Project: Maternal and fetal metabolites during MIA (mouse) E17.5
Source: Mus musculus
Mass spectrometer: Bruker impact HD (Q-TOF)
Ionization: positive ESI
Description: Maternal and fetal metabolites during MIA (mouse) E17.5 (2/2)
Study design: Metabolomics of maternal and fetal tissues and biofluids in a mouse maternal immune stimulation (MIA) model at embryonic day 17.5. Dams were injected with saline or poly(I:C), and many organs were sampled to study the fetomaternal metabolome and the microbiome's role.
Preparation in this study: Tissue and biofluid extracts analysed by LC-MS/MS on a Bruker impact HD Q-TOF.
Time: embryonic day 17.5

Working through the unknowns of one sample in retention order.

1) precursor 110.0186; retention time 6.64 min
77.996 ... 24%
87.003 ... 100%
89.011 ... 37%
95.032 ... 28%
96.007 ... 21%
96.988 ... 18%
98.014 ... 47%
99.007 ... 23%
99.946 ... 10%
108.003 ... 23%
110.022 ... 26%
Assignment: Likely magnesium adduct ion: MgC2H7O2Na+. This scan alone may not settle the call. Estimated probability 0.78.

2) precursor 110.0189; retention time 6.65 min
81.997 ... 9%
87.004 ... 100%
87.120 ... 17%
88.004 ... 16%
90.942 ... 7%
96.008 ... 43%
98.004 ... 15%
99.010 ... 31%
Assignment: Likely magnesium adduct ion: MgC2H7O2Na+. This scan alone may not settle the call. Estimated probability 0.79.

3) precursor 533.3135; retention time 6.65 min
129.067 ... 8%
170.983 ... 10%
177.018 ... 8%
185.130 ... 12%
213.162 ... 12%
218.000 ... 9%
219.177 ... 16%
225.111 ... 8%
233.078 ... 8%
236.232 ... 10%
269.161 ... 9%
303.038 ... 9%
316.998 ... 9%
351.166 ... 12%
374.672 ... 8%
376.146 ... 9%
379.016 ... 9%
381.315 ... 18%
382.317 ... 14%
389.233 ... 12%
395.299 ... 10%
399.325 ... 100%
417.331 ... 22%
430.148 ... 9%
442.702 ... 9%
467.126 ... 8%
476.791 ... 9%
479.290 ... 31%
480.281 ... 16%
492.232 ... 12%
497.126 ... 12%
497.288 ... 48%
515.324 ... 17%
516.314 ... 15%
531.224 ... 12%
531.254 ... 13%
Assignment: Peaks explained: 497.288 C27H45O6S+, 399.325 C24H47O2S+, 381.315 C24H45OS+. Likely formula C27H48O8S ([M+H]+, ion C27H49O8S+). Likely class: Steroids and steroid derivatives. Estimated probability 0.72.
Possible structures for C27H48O8S [M+H]+ (probability): CC(C)C(O)CCC(C)C1CC(OS(=O)(=O)O)C2C3CC(O)C4(O)CC(O)CCC4(C)C3CCC12C: 32%; 5b-Cyprinol sulfate, CC(CCCC(CO)COS(=O)(=O)O)C1CCC2C3C(O)CC4CC(O)CCC4(C)C3CC(O)C12C: 14%; CC(C)C(CCC(C)C1CC(O)C2C1(C)CCC1C3(C)CCC(O)CC3C(O)CC12O)OS(=O)(=O)O: 6%; CC(CCCC(CO)COS(=O)(=O)O)C1CCC2C3C(O)CC4CC(O)CCC4(C)C3C(O)CC12C: 5%; CC(C)C(CCC(C)C1CC(O)C2C3CC(O)C4(O)CC(O)CCC4(C)C3CCC12C)OS(=O)(=O)O: 4%; other: 39%

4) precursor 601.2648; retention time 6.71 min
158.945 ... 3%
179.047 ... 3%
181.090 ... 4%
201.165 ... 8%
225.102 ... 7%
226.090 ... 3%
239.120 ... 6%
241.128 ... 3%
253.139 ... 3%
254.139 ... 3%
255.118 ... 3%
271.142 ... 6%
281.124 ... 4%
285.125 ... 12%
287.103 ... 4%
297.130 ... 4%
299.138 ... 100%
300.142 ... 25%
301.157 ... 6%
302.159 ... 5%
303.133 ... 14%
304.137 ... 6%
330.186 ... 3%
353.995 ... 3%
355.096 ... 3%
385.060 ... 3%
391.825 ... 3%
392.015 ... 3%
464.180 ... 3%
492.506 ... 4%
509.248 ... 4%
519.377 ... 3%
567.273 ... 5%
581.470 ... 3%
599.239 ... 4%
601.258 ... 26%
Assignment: Main product ions: 303.133 C16H19N2O4+, 299.138 C17H19N2O3+, 285.125 C21H17O+, 225.102 C14H13N2O+. Ion formula probably C33H37N4O7+. Likely class: Tetrapyrroles and derivatives. Estimated probability 0.57.

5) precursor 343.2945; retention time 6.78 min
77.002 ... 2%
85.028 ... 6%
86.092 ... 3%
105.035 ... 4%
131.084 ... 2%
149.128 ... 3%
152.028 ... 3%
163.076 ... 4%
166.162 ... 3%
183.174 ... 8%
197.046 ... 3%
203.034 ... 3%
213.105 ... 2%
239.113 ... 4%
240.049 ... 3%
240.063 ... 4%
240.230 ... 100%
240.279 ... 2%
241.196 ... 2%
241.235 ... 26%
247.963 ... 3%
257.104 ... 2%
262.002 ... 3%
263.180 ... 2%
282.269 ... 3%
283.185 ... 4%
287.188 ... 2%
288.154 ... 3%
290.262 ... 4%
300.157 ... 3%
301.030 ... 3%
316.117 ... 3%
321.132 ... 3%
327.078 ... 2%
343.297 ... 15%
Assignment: Composition C19H39N2O3+; not identified further. Likely class: Carboxylic acids and derivatives. This scan alone may not settle the call. Estimated probability 0.98.

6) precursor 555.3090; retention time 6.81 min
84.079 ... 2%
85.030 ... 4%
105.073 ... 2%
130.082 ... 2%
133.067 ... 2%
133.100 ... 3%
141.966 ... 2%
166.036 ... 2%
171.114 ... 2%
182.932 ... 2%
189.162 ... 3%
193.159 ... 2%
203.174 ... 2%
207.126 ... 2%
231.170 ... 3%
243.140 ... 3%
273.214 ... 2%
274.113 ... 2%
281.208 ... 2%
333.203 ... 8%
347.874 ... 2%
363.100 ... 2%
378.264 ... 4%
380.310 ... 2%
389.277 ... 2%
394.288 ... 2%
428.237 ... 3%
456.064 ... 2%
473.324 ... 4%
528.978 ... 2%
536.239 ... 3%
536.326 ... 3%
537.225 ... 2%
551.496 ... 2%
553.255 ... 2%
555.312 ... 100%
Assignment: Low-mass fragments fit 133.100 C10H13+, 84.079 C5H10N+.

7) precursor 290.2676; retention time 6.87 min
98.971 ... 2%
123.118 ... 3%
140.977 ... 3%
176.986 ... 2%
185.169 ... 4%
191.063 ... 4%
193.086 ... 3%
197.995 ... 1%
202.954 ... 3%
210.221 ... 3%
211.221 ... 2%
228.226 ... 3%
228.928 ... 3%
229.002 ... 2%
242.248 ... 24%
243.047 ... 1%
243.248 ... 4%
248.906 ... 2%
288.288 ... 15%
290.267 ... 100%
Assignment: Ion formula probably C16H36NO3+. This scan alone may not settle the call.

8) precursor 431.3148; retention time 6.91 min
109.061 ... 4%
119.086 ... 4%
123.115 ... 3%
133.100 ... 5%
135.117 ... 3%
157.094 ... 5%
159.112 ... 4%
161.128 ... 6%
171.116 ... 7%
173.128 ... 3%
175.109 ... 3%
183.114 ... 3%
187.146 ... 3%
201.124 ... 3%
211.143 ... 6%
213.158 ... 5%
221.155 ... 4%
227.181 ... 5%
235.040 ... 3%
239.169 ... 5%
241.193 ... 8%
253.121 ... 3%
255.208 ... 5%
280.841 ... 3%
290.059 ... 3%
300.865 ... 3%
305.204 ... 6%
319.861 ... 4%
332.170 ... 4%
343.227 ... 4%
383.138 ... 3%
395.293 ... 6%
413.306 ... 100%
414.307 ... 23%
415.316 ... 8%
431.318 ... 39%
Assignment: Composition C27H43O4+; not identified further.

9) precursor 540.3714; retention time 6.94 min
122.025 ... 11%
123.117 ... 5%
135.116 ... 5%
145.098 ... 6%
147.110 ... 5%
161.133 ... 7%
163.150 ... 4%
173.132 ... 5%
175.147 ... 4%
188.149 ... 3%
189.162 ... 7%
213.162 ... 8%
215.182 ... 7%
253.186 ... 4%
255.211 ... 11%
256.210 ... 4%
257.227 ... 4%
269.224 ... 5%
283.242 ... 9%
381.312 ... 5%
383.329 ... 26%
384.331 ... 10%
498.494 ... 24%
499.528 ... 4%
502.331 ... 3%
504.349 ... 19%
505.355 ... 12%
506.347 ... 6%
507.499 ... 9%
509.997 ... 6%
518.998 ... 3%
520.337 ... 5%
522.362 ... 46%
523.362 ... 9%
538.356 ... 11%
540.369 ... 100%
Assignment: Ion formula probably C30H54NO5S+. This scan alone may not settle the call. Estimated probability 0.57.

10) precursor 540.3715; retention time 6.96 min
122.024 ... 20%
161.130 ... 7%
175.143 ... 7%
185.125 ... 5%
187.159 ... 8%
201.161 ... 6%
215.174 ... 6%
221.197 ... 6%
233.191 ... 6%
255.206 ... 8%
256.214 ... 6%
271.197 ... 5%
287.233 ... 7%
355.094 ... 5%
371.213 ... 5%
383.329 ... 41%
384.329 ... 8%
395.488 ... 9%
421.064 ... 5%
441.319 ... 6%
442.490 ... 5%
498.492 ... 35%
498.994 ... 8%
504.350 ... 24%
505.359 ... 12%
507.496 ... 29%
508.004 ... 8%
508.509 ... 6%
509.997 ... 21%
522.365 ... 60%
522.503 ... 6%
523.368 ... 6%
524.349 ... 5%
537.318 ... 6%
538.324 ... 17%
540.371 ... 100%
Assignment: Ion formula probably C30H54NO5S+. This scan alone may not settle the call.

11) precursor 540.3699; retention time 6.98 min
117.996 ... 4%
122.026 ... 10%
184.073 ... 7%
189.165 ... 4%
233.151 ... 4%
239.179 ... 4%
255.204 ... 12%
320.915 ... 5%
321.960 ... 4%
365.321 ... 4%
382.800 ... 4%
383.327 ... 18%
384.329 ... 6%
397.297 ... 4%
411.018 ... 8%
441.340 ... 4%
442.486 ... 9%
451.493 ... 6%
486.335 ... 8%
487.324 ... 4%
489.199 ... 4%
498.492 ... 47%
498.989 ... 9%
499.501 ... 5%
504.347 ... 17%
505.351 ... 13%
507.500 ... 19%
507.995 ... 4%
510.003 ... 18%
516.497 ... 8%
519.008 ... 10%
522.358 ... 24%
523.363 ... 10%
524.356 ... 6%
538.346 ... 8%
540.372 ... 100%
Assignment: Losses from the precursor: H2O to 522.358, 2 H2O to 504.347, 3 H2O to 486.335.

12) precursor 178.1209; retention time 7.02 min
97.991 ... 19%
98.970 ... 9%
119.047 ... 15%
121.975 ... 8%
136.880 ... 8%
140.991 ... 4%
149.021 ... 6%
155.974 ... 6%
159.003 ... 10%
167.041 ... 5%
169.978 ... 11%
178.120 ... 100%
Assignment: Ion formula probably C11H16NO+. This scan alone may not settle the call.

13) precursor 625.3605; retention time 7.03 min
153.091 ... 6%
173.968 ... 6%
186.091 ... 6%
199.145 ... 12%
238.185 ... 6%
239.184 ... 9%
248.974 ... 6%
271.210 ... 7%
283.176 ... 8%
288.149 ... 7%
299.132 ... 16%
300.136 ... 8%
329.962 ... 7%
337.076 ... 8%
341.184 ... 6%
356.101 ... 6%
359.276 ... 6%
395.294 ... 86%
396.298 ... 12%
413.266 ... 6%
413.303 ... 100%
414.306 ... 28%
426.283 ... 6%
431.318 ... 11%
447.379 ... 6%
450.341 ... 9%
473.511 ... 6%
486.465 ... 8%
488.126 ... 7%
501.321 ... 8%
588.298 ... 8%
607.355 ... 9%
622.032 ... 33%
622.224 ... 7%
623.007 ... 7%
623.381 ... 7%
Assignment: Likely formula C33H52O11 ([M+H]+, ion C33H53O11+). This scan alone may not settle the call. Estimated probability 0.72.

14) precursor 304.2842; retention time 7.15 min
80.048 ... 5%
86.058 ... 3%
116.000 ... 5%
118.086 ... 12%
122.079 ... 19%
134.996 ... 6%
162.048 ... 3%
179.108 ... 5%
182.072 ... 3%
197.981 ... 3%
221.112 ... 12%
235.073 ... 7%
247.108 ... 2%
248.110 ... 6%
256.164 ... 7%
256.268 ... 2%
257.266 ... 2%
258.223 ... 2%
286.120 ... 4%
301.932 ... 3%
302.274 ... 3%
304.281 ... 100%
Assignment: Ion formula probably C17H38NO3+. This scan alone may not settle the call.

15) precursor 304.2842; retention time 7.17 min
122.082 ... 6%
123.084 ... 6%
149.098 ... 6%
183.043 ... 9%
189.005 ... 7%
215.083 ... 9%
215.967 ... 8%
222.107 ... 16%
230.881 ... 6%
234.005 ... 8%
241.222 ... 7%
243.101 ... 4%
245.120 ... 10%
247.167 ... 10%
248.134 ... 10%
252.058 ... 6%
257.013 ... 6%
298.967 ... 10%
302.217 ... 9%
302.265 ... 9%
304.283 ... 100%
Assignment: Ion formula probably C17H38NO3+. This scan alone may not settle the call.

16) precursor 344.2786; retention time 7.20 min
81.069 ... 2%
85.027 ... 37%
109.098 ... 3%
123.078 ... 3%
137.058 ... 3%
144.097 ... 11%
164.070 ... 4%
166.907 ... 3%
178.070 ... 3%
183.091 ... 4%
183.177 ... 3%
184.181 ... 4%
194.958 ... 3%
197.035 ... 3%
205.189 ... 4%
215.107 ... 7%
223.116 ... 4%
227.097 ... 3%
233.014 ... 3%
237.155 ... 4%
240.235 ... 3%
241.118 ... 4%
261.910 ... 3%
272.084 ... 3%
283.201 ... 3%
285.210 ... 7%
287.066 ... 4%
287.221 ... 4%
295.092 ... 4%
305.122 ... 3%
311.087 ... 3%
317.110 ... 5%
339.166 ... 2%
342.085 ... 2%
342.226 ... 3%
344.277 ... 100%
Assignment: Fragments: 287.221 C16H31O4+, 137.058 C8H9O2+, 85.027 C4H5O2+. Composition C19H38NO4+; not identified further.
